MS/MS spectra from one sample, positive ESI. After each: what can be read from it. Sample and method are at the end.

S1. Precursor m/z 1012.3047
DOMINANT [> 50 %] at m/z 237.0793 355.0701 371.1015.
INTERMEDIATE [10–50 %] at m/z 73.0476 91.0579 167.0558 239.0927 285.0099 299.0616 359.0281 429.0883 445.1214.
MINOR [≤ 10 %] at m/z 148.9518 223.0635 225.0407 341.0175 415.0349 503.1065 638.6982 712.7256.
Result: Reads as siloxane background ion. It comes off at 1114 s.

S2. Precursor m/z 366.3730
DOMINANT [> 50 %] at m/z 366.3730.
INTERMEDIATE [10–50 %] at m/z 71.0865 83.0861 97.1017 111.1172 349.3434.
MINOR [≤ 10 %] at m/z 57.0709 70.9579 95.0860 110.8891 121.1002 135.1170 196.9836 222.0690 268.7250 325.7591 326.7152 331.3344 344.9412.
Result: Tentative composition C24H48NO+. It comes off at 1116 s.

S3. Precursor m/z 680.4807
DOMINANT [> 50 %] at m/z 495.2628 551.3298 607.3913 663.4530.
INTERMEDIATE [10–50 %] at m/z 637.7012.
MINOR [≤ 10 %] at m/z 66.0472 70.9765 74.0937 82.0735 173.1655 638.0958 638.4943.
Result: Tentative composition C42H67NO4P+. Another ion of the same compound would help confirm this. It comes off at 1126 s.

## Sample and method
Organism or sample type: Natronolimnobius innermongolicus
Instrument: Q Exactive
Sample: material: archaeal cells, intact polar lipids; strain: JCM 12255
Title: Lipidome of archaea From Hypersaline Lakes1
